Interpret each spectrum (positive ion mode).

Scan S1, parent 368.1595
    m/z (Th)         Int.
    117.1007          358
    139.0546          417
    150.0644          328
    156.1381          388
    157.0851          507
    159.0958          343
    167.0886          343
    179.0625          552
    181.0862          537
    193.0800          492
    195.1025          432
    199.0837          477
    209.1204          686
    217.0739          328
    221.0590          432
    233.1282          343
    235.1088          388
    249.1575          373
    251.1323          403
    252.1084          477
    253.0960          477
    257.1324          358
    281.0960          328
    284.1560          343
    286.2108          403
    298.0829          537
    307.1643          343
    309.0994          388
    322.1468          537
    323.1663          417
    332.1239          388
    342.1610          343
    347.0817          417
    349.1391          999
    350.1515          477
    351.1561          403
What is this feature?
Ion formula probably C20H22N3O4+. Estimated probability 0.66. It comes off at 2.5 min.
Peak assignments: m/z 350.1515 C20H20N3O3+ (H2O lost); m/z 298.0829 C15H12N3O4+ (C5H10 lost); m/z 253.0960 C15H13N2O2+ (C5H9NO2 lost); m/z 235.1088 C12H15N2O3+ (C8H7NO lost); m/z 233.1282 C13H17N2O2+ (C7H5NO2 lost); m/z 221.0590 C15H9O2+ (C5H13N3O2 lost); m/z 195.1025 C11H15O3+ (C9H7N3O lost); m/z 181.0862 C10H13O3+ (C10H9N3O lost); m/z 179.0625 C12H7N2+ (C8H15NO4 lost); m/z 157.0851 C8H13O3+; m/z 139.0546 C11H7+; m/z 117.1007 C5H13N2O+

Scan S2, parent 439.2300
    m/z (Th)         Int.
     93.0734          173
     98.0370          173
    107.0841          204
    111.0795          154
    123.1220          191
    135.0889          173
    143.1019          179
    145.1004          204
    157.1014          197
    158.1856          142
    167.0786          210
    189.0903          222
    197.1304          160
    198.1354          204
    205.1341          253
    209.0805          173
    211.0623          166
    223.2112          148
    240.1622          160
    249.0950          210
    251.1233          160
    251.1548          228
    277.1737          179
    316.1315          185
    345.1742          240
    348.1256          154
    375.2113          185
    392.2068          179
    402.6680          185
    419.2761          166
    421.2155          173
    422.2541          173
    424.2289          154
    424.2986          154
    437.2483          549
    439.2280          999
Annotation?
Neutral losses: CH2O2 + H2O to 375.2113. It comes off at 4.4 min.

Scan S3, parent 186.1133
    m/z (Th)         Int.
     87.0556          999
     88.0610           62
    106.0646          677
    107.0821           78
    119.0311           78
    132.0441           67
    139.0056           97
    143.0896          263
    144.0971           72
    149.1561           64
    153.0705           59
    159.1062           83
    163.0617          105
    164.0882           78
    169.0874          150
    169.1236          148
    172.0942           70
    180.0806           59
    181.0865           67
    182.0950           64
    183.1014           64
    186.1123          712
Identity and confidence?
Neutral losses: NH3 to 169.0874. It comes off at 4.0 min.

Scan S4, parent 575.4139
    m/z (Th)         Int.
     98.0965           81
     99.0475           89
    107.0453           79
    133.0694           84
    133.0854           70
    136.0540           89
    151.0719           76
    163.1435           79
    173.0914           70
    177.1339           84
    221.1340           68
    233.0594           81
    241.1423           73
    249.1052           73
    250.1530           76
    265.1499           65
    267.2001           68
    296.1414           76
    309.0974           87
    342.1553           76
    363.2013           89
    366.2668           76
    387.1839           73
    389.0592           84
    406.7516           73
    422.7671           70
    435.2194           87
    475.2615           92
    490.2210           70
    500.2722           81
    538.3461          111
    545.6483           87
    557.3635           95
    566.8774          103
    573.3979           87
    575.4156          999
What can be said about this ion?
Ion formula probably C29H60NaO9+. Another ion of the same compound would help confirm this. It comes off at 6.6 min.

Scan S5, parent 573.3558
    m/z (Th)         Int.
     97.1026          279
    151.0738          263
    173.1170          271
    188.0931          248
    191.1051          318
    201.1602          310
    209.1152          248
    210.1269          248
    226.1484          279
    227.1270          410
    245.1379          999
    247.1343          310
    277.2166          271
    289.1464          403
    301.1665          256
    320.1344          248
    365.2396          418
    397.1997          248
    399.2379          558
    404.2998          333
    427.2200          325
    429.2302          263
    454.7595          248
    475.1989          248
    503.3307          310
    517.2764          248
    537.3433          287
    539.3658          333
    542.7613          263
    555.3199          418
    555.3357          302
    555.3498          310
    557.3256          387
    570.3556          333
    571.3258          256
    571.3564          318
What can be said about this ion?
Neutral losses: H2O to 555.3498, H2S to 539.3658. Fragments with one fitting formula: 97.1026 C7H13+. It comes off at 5.1 min.

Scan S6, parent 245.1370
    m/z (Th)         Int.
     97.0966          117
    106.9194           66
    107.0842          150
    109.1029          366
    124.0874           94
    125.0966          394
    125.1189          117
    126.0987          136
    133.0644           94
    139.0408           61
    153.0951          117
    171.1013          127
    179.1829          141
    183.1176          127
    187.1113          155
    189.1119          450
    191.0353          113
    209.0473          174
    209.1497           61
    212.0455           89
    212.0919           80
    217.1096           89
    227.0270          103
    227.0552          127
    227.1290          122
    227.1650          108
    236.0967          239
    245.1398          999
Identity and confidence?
Ion formula probably C12H21O5+. May be an in-source fragment. It comes off at 4.3 min.

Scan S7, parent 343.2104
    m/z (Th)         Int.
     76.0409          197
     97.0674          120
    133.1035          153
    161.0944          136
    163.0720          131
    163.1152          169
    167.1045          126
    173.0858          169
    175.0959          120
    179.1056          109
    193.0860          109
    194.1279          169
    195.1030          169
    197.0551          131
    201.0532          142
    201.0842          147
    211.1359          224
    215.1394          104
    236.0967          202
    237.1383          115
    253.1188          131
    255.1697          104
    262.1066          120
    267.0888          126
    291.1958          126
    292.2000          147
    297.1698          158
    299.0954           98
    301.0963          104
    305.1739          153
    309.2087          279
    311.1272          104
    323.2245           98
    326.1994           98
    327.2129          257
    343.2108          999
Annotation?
Neutral losses: C2H6O to 297.1698. Fragments with one fitting formula: 76.0409 C2H6NO2+. It comes off at 4.4 min.

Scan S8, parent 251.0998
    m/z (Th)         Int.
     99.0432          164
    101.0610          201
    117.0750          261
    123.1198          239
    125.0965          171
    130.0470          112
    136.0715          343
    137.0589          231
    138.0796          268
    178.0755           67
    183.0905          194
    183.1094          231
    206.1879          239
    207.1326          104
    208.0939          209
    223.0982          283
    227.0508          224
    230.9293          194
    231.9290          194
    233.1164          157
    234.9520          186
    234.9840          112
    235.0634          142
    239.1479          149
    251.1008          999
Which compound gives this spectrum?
Ion formula probably C10H16N2NaO4+. Another ion of the same compound would help confirm this. It comes off at 1.5 min.

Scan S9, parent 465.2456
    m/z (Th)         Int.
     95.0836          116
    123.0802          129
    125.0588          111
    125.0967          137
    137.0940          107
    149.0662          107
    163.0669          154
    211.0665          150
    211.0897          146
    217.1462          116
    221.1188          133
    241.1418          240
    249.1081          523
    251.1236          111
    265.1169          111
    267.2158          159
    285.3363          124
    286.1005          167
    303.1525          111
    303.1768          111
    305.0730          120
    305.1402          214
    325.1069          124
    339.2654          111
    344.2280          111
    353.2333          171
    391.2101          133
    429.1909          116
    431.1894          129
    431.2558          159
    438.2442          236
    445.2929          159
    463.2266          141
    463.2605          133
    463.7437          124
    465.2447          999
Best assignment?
Neutral losses: H2S to 431.2558. It comes off at 4.5 min.

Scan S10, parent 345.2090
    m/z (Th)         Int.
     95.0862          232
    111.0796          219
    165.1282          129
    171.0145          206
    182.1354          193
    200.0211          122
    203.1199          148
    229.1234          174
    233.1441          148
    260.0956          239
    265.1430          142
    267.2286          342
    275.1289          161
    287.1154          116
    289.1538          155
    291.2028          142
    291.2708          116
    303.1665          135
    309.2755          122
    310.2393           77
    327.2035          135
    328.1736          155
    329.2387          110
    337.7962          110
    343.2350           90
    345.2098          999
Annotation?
Ion formula probably C21H29O4+. This scan alone may not settle the call. Some main peaks are unassigned, so the spectrum may be mixed. It comes off at 6.2 min.

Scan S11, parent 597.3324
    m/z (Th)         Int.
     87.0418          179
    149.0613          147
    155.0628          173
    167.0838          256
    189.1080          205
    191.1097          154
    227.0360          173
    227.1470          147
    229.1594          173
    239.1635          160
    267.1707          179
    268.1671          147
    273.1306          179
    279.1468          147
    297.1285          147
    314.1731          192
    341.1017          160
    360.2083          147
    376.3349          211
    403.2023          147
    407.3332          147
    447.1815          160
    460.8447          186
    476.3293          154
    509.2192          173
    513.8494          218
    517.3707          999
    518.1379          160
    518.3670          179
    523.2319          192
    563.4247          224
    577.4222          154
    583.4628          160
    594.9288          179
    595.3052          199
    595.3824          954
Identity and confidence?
Ion formula probably C26H54NaO11S+. This scan alone may not settle the call. It comes off at 6.4 min.

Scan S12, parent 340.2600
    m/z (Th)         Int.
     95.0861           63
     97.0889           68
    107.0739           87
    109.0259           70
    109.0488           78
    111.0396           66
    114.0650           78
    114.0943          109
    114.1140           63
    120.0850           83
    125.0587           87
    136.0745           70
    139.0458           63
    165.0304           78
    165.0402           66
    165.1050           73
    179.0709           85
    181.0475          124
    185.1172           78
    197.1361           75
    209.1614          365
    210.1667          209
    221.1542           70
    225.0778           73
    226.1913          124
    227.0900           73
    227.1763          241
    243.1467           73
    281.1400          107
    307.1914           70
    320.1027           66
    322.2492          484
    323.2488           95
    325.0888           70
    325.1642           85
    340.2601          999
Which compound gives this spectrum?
Neutral losses: H2O to 322.2492. Fragments with one fitting formula: 95.0861 C7H11+. It comes off at 2.5 min.

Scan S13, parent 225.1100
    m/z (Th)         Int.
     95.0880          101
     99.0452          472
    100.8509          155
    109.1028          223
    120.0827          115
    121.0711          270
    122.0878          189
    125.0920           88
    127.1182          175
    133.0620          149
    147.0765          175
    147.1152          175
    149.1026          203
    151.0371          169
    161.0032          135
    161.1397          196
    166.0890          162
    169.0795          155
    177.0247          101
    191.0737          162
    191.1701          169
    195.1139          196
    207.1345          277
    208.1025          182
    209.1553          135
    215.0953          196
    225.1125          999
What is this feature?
Fragments with one fitting formula: 161.1397 C6H17N4O+, 109.1028 C8H13+. It comes off at 2.7 min.

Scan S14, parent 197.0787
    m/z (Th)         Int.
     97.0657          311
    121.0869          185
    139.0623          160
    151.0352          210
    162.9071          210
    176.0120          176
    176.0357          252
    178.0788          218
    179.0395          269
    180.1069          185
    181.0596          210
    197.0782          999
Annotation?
Ion formula C8H14NaO4+; adduct and structure open. This scan alone may not settle the call. It comes off at 0.8 min.

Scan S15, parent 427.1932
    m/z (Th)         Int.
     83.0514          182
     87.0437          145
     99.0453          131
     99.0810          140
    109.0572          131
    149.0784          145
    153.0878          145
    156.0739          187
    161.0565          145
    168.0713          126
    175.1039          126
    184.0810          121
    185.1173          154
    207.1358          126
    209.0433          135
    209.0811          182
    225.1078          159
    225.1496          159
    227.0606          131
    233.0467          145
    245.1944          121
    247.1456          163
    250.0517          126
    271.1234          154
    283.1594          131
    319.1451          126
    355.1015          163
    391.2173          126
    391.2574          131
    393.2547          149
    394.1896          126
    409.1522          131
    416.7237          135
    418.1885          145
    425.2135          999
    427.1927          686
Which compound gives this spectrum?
Neutral losses: HCl to 391.2173. Fragments with one fitting formula: 87.0437 C4H7O2+. It comes off at 3.9 min.

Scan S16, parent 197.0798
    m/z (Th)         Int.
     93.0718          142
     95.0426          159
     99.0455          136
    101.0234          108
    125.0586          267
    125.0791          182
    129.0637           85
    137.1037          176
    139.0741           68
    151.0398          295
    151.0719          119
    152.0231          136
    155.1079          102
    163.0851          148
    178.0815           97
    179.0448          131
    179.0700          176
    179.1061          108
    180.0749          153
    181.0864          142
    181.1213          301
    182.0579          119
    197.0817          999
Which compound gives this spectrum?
Ion C10H13O4+, likely [M+H]+ of C10H12O4; structure open. It comes off at 2.3 min.

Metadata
Organism: Homo sapiens
MS platform: maXis
Time: Week 8
Method: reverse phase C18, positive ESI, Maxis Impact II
Material: skin swab, upper back
Clinical group: healthy
Study: Lululemon clothes study
